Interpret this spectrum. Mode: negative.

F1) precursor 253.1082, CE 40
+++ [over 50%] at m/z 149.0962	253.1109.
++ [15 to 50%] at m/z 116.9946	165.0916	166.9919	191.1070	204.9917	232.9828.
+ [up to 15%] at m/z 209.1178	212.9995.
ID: Not annotated. The spectrum may be mixed. It comes off at 331 s.

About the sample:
Organism: Triticum aestivum
Mass spectrometer: Thermo Q Exactive HF-X Orbitrap
Run details: strain: Zhoumai 22; extract: 80% methanol; method: negative polarity, C18; material: grain; cultivar: ZM22; sample source: wheat grains
Dataset: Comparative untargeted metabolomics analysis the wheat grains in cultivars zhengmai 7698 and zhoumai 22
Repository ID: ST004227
